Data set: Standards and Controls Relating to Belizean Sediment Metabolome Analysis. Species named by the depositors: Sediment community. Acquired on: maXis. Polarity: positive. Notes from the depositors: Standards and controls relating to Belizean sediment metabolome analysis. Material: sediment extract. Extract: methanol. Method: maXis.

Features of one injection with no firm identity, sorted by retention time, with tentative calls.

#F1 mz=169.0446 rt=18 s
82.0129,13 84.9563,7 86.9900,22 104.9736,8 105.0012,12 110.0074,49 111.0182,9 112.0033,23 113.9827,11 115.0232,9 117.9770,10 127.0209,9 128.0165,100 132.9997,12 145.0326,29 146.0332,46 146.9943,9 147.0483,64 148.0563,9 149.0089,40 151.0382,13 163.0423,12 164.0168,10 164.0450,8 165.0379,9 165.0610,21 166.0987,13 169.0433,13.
No confident formula. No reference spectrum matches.

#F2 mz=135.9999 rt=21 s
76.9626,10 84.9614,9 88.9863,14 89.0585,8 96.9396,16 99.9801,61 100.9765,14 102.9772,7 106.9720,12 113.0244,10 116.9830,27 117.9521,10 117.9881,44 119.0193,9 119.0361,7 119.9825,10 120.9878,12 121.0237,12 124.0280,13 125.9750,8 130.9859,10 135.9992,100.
Reads as inorganic or metal-containing ion.

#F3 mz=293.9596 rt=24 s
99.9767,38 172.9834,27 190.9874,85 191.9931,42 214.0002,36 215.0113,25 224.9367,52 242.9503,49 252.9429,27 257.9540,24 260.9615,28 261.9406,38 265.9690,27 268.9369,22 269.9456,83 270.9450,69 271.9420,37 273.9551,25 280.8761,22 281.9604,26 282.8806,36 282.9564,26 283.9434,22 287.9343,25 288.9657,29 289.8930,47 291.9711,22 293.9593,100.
Reads as inorganic or metal-containing ion.

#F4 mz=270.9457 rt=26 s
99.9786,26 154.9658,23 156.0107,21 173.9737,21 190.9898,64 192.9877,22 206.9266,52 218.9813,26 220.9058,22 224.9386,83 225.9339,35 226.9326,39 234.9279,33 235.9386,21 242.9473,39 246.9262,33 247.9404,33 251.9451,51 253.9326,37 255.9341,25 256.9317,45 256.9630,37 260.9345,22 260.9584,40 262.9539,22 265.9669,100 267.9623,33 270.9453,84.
Reads as inorganic or metal-containing ion.

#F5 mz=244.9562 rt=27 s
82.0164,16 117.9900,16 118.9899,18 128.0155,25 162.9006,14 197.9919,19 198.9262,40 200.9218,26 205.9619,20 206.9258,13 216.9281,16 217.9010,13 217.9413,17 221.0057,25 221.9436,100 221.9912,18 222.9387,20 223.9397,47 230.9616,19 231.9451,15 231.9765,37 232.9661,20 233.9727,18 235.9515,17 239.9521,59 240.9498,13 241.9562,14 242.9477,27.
Reads as inorganic or metal-containing ion.

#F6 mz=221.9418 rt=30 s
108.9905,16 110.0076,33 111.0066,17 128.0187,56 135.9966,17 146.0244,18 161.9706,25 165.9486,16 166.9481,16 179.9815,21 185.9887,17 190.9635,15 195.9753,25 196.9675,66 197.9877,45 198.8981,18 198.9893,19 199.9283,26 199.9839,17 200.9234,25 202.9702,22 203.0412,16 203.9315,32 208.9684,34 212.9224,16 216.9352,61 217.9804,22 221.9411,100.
Reads as inorganic or metal-containing ion.

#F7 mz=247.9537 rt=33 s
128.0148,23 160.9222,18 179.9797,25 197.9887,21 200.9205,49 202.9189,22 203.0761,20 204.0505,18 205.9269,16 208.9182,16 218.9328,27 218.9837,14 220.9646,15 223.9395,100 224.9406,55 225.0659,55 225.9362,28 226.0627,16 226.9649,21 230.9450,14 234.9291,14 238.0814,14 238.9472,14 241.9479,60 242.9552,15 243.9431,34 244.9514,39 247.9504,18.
Reads as inorganic or metal-containing ion.

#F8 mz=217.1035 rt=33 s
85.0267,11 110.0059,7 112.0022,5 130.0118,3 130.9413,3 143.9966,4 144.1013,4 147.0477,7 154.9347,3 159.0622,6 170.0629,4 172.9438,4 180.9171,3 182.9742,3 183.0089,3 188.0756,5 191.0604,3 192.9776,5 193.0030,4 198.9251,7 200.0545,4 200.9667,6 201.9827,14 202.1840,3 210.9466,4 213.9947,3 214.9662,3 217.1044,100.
Low-mass fragments fit 144.1013 C7H14NO2+. No confident formula. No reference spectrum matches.

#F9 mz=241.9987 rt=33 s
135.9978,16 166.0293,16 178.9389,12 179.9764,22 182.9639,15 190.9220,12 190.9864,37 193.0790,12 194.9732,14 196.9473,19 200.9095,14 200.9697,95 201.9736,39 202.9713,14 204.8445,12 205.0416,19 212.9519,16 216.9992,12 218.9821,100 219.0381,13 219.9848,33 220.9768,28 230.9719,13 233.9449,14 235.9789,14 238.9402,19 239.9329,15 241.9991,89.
Reads as inorganic or metal-containing ion.

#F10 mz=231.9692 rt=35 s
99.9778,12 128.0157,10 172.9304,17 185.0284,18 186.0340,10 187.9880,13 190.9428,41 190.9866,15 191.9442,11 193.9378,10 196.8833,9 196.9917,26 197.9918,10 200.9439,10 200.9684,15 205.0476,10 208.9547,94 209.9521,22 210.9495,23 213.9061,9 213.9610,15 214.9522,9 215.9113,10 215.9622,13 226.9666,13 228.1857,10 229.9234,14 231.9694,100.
Reads as inorganic or metal-containing ion.

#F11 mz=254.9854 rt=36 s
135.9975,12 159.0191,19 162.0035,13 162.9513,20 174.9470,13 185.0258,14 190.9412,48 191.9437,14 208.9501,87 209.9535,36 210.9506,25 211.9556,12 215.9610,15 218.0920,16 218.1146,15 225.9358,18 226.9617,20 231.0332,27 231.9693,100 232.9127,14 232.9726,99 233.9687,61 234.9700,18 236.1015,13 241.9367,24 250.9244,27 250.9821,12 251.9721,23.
Reads as inorganic or metal-containing ion.

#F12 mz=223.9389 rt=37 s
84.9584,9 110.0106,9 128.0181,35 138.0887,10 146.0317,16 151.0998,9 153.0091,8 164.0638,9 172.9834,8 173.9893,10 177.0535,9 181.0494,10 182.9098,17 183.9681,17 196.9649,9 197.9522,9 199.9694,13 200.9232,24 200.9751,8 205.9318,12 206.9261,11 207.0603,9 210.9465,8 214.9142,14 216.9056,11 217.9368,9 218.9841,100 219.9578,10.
Reads as inorganic or metal-containing ion.

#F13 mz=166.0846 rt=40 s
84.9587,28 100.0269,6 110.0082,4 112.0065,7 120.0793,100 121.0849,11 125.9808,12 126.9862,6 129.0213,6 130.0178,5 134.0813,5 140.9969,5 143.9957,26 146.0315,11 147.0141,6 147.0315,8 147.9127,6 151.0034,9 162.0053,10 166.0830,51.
Precursor loses CH2O2 to 120.0793. Low-mass fragments fit 120.0793 C8H10N+. No confident formula. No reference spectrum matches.

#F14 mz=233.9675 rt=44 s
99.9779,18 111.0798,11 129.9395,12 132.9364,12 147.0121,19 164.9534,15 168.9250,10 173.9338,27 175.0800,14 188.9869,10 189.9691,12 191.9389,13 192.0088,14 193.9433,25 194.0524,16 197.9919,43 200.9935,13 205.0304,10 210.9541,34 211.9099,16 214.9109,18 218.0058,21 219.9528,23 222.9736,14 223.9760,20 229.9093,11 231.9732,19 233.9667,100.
Reads as inorganic or metal-containing ion.

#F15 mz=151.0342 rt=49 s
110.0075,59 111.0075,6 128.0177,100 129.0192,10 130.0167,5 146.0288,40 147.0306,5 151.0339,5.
Likely magnesium adduct ion: MgC5H7N2O2+.

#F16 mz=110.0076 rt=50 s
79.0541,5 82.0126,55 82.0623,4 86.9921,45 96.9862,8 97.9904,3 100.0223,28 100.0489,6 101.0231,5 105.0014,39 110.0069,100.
Precursor loses CO to 82.0126. No confident formula. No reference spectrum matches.

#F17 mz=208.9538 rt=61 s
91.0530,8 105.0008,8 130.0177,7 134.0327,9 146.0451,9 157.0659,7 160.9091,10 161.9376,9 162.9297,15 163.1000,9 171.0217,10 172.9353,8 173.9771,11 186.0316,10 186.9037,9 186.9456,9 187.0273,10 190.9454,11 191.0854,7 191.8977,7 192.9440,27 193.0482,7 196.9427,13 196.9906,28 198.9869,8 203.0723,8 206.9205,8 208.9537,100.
No confident formula. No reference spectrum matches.

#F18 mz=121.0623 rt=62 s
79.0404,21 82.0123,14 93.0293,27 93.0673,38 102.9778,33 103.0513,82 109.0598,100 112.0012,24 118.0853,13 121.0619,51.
Precursor loses H2O to 103.0513, CO to 93.0673. No confident formula. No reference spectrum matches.

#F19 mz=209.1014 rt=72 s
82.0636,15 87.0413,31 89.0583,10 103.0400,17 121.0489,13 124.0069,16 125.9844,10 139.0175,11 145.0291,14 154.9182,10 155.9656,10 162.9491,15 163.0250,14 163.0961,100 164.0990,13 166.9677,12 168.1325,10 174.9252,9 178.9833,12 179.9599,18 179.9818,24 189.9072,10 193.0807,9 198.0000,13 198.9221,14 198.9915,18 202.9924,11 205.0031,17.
Precursor loses CH2O2 to 163.0961. Main product ions: 163.0961 C7H15O4+, 121.0489 C4H9O4+, 89.0583 C4H9O2+. Composition C8H17O6+; not identified further. Much of the strong signal is not assigned to this ion.
